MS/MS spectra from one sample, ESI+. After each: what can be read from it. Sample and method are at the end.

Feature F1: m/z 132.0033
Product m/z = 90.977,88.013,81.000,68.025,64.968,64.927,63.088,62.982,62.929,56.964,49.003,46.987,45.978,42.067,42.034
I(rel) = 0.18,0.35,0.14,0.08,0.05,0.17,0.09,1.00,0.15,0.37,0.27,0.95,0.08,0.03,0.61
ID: Likely inorganic or metal-containing ion. (p = 0.80). Eluted at 548 s.

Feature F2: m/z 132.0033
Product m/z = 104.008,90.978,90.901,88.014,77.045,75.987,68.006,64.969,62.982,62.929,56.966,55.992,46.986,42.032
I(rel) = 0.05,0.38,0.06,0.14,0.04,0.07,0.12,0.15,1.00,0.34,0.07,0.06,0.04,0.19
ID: Likely inorganic or metal-containing ion. (p = 0.80). Eluted at 542 s.

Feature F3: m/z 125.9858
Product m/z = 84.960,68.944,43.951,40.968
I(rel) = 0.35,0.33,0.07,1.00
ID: Likely inorganic or metal-containing ion. (p = 0.80). Eluted at 543 s.

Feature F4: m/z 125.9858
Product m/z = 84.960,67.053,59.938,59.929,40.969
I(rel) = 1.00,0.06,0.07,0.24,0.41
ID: Likely inorganic or metal-containing ion. This scan alone may not settle the call. (p = 0.78). Eluted at 555 s.

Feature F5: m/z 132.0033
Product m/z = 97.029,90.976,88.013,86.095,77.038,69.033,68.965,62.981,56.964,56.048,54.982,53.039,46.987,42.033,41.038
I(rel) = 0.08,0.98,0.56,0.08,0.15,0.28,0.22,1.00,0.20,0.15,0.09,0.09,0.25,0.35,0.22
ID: Likely inorganic or metal-containing ion. (p = 0.80). Eluted at 552 s.

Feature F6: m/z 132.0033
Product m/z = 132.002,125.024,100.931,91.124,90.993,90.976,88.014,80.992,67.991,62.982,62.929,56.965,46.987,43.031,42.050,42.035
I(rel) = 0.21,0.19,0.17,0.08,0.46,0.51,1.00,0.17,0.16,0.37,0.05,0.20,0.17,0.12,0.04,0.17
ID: Likely inorganic or metal-containing ion. This scan alone may not settle the call. (p = 0.78). Eluted at 556 s.

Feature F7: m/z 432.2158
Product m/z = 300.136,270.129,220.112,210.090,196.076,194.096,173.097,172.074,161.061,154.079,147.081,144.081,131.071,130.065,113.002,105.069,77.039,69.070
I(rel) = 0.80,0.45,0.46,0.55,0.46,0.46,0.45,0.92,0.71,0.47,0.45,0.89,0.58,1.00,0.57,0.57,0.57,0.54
ann = C18H20O4+•,-,C16H14N+,-,C13H10NO+,C14H12N+,C12H13O+,-,-,-,C10H11O+,C10H10N+,-,C9H8N+,-,-,C6H5+,C5H9+
ID: Tentative composition C27H30NO4+. (p = 0.67). Eluted at 540 s.

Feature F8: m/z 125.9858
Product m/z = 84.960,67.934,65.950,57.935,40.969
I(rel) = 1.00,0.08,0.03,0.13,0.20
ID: Likely inorganic or metal-containing ion. This scan alone may not settle the call. (p = 0.78). Eluted at 547 s.

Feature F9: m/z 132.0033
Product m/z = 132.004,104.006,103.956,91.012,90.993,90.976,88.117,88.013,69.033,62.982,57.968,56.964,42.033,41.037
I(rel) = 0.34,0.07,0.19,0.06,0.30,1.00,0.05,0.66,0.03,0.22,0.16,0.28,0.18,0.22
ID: Probably not a sample metabolite as such: salt cluster ion, C3H4NO2Na2+. This scan alone may not settle the call. (p = 0.95). Eluted at 542 s.

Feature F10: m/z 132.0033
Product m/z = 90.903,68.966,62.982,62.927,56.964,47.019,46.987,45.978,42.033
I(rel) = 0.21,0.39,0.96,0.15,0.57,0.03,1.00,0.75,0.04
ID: Likely inorganic or metal-containing ion. (p = 0.80). Eluted at 542 s.

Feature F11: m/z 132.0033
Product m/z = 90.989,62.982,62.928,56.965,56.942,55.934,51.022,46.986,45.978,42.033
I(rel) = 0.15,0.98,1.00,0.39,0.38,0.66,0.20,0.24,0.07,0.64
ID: Likely inorganic or metal-containing ion. (p = 0.65). Eluted at 557 s.

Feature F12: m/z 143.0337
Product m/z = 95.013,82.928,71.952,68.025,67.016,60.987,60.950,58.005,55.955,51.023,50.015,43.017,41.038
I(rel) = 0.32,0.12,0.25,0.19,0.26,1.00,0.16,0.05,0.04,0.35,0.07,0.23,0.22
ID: Likely formula C6H6O4 ([M+H]+, ion C6H7O4+). Some main peaks are unassigned, so the spectrum may be mixed. Eluted at 545 s.

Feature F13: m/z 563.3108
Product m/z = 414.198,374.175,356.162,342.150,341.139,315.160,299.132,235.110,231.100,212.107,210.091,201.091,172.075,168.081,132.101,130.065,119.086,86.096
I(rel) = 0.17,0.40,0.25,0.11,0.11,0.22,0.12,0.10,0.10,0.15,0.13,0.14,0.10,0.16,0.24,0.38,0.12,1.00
ann = C31H26O+•,C24H24NO3+,C24H22NO2+,C23H20NO2+,C20H21O5+,C22H21NO+•,-,-,C14H15O3+,C14H14NO+,C14H12NO+,C13H13O2+,C11H10NO+,-,C6H14NO2+,C9H8N+,C9H11+,C5H12N+
ID: Tentative composition C33H43N2O6+. (p = 0.78). Eluted at 553 s.

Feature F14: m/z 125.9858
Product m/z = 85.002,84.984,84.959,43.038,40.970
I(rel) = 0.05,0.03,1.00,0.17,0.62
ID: Likely inorganic or metal-containing ion. (p = 0.80). Eluted at 544 s.

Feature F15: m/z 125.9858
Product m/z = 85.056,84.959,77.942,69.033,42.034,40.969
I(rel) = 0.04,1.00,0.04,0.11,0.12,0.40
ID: Likely inorganic or metal-containing ion. This scan alone may not settle the call. (p = 0.78). Eluted at 541 s.

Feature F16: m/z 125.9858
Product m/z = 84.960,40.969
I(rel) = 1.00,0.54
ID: Likely inorganic or metal-containing ion. This scan alone may not settle the call. (p = 0.78). Eluted at 551 s.

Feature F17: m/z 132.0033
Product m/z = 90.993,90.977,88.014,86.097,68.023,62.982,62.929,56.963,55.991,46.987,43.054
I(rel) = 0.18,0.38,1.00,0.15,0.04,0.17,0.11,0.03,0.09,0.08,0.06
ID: Likely inorganic or metal-containing ion. This scan alone may not settle the call. (p = 0.78). Eluted at 548 s.

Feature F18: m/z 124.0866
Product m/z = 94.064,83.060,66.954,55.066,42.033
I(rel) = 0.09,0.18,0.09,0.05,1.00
ann = -,C4H7N2+ (C2H3N lost),-,-,C2H4N+ (C4H6N2 lost)
ID: Tentatively 3,3'-Iminobispropanenitrile, N#CCCNCCC#N (C6H9N3, [M+H]+). Likely class: Organonitrogen compounds. (p = 0.64). Eluted at 551 s.
Possible structures for C6H9N3 [M+H]+ (probability): 3,3'-Iminobispropanenitrile, N#CCCNCCC#N (64%); 2,5-dimethylpyrimidin-4-amine, Cc1ncc(C)c(N)n1 (9%); none of these (27%)

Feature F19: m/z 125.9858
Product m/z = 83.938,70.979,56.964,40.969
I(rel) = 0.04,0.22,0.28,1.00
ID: Likely inorganic or metal-containing ion. (p = 0.65). Eluted at 541 s.

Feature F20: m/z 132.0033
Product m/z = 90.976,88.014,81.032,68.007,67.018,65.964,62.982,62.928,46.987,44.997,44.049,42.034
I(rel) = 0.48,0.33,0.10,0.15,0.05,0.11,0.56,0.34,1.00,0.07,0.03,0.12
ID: Likely inorganic or metal-containing ion. (p = 0.80). Eluted at 557 s.

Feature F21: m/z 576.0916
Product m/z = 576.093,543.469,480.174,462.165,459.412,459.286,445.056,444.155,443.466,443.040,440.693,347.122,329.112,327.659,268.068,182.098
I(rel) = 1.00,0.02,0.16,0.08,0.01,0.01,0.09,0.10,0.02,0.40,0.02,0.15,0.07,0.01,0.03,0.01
ann = precursor,-,-,-,-,-,C17H21N2O6S3+,-,-,C17H19N2O6S3+,-,C21H19N2OS+,C18H21N2S2+,-,C9H18NO4S2+,-
ID: Tentative composition C25H26N3O7S3+. (p = 0.55). Eluted at 552 s.

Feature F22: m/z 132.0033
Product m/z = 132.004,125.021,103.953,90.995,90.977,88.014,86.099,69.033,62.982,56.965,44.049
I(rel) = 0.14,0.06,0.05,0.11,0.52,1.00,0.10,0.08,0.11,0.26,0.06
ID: Likely inorganic or metal-containing ion. This scan alone may not settle the call. (p = 0.78). Eluted at 545 s.

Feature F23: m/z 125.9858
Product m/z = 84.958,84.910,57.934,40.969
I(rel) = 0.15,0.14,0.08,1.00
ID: Likely inorganic or metal-containing ion. This scan alone may not settle the call. (p = 0.78). Eluted at 553 s.

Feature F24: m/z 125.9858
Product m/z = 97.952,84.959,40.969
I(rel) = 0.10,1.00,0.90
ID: Likely inorganic or metal-containing ion. (p = 0.65). Eluted at 546 s.

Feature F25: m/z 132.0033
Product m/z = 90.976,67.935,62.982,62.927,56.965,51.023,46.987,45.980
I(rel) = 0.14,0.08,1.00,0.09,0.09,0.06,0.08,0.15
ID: Likely inorganic or metal-containing ion. (p = 0.80). Eluted at 545 s.

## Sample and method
Organism: Aspergillus section Flavi
Mass spectrometer: Agilent Quadrupole Time-of-Flight LC/MS
Study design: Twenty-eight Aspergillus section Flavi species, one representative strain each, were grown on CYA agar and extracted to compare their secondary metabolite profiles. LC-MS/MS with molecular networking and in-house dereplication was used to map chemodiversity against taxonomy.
Run details: material: agar culture plugs; time: 7 days; extract: isopropanol:ethyl acetate (1:3) with 1% formic acid; medium: Czapek yeast agar (CYA)
Project: Chemodiversity in Aspergillus section Flavi
